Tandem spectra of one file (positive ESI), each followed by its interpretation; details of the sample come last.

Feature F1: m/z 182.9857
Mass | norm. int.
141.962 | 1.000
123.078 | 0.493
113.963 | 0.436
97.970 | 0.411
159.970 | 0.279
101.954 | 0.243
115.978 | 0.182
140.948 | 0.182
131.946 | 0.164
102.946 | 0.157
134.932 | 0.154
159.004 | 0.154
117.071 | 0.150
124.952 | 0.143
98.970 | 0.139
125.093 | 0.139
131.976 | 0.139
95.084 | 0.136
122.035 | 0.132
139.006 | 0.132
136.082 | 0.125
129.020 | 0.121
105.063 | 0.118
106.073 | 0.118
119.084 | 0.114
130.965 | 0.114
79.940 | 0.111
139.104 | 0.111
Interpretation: Reads as inorganic or metal-containing ion. tR 5.4 min.

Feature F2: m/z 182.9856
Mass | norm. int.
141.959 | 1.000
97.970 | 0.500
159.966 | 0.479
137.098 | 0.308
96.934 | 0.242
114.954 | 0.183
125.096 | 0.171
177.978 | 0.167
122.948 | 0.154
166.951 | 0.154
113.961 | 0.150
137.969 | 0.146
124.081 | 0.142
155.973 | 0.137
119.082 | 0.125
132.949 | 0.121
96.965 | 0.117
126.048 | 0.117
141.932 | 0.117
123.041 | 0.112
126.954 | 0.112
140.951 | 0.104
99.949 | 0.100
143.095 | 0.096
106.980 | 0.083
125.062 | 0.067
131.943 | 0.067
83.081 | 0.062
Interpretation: Reads as inorganic or metal-containing ion. tR 5.5 min.

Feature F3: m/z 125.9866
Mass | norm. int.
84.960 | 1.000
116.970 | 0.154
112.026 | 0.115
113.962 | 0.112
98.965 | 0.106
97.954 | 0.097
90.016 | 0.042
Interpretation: Reads as inorganic or metal-containing ion. tR 5.5 min.

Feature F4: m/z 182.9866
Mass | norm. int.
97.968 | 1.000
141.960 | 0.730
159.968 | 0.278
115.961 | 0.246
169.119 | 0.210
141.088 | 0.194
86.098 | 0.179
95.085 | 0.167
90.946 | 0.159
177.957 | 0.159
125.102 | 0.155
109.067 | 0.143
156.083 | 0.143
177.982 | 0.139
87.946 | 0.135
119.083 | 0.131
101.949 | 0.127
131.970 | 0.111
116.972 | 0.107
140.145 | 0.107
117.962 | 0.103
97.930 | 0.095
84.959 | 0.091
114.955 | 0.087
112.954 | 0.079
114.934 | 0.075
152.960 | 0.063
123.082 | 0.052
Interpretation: Reads as inorganic or metal-containing ion. tR 5.5 min.

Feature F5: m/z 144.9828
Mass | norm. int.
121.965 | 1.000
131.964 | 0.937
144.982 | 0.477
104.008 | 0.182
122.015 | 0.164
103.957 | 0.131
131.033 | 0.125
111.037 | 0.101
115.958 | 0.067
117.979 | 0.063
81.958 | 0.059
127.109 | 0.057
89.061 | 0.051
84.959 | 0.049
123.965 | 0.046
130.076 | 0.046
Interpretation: Reads as inorganic or metal-containing ion. tR 5.6 min.

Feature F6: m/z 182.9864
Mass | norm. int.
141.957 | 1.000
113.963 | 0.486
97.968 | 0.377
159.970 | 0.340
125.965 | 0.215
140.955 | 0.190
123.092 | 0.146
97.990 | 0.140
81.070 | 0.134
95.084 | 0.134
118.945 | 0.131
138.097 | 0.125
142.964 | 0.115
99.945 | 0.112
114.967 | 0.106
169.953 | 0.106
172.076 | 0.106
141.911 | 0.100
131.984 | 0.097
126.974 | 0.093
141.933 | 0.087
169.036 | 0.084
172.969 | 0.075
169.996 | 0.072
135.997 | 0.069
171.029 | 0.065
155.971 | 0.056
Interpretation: Reads as inorganic or metal-containing ion. tR 5.6 min.

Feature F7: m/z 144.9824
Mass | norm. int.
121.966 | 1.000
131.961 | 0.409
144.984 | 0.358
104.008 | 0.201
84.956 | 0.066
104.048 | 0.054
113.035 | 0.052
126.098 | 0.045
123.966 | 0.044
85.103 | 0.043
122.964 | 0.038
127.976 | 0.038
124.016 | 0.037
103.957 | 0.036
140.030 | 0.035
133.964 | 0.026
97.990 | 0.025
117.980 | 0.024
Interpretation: Reads as inorganic or metal-containing ion. tR 5.6 min.

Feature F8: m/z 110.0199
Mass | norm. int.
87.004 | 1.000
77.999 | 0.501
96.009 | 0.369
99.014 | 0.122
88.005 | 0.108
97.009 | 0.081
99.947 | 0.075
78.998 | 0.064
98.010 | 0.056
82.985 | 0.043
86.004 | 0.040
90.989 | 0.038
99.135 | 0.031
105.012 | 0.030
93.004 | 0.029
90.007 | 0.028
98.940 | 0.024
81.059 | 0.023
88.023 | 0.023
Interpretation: Reads as magnesium adduct ion (MgC2H7O2Na+). tR 5.7 min.

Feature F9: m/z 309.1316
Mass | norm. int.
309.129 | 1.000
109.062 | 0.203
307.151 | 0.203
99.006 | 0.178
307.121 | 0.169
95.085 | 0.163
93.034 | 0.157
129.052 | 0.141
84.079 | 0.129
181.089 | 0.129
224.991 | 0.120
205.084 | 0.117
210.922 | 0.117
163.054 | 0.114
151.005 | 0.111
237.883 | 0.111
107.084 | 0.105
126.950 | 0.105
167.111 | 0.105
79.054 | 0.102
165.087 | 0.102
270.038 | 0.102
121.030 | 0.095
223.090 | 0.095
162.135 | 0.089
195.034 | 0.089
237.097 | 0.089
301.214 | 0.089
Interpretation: By mass alone: 93.034 C6H5O+, 79.054 C6H7+. tR 5.7 min.

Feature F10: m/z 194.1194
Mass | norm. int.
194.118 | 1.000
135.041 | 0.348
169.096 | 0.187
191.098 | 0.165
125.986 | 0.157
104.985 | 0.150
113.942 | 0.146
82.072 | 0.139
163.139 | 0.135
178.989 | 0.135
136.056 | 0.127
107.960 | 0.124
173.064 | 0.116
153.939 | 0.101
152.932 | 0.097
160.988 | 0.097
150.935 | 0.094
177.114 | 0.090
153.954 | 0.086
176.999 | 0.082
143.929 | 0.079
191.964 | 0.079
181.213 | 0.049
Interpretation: Ion formula C11H16NO2+; adduct and structure open. This scan alone may not settle the call. Much of the strong signal is not assigned to this ion. tR 5.7 min.

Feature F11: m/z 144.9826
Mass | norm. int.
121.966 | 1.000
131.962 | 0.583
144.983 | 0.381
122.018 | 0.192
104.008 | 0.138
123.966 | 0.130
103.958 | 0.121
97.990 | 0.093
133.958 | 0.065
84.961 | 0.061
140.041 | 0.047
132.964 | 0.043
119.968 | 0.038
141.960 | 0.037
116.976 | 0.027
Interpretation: Reads as inorganic or metal-containing ion. This scan alone may not settle the call. tR 5.8 min.

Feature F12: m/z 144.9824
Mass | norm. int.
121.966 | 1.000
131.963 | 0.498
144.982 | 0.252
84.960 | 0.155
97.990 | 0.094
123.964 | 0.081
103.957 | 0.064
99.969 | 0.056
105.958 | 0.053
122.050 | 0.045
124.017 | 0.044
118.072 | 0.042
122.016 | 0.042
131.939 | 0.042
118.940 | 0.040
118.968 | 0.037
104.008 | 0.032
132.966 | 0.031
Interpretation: Reads as inorganic or metal-containing ion. This scan alone may not settle the call. tR 5.8 min.

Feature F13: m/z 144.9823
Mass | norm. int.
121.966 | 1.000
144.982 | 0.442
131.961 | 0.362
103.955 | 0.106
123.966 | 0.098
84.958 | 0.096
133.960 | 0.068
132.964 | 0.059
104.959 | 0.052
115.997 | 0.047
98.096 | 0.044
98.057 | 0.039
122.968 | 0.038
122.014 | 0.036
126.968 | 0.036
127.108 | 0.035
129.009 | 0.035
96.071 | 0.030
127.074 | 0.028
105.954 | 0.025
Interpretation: Reads as inorganic or metal-containing ion. tR 5.8 min.

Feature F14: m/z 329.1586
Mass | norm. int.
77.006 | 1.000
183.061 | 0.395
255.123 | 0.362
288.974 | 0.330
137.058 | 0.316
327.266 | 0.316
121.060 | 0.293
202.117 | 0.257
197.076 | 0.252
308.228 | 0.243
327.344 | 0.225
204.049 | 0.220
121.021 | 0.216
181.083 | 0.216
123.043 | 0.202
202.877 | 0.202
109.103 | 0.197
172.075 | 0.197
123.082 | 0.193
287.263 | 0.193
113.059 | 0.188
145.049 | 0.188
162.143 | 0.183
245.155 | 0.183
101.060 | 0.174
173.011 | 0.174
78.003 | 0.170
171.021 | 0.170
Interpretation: By mass alone: 123.082 C8H11O+. tR 5.8 min.

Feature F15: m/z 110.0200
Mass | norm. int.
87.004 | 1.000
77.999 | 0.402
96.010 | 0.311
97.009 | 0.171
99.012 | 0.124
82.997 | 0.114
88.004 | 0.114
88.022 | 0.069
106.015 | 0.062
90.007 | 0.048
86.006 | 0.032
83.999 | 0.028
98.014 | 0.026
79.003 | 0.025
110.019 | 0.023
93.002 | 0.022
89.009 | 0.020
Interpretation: Reads as magnesium adduct ion (MgC2H7O2Na+). tR 5.9 min.

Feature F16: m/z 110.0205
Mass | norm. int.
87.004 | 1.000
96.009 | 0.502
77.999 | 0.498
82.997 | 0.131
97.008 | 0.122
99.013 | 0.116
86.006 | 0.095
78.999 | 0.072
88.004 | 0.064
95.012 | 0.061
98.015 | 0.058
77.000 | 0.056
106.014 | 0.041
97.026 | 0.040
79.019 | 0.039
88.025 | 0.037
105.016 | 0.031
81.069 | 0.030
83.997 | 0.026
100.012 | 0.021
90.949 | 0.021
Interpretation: Reads as magnesium adduct ion (MgC2H7O2Na+). tR 5.9 min.

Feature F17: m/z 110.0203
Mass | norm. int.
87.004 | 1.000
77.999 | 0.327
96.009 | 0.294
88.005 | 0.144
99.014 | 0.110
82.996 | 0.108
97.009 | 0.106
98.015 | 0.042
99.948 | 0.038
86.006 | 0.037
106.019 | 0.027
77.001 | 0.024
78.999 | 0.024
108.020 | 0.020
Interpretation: Reads as magnesium adduct ion (MgC2H7O2Na+). tR 5.9 min.

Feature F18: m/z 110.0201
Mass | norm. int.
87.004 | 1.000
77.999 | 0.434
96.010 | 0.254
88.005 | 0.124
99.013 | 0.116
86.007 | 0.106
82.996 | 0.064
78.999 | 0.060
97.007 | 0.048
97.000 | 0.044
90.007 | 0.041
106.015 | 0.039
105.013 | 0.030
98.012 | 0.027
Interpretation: Reads as magnesium adduct ion (MgC2H7O2Na+). tR 5.9 min.

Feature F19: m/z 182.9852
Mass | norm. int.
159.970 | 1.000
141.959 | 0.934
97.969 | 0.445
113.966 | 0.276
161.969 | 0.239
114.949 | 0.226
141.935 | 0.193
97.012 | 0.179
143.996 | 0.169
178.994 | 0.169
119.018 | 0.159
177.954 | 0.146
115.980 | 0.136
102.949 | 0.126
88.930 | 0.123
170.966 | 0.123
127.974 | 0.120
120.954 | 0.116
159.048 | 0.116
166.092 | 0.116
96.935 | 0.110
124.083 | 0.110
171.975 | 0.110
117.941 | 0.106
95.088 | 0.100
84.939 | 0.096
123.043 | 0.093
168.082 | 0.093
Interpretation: Reads as inorganic or metal-containing ion. tR 6.0 min.

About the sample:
Mass spectrometer: maXis
Sample metadata: method: maXis; run type: blank
Dataset: UCSF E lenta cultures of 30 isolates
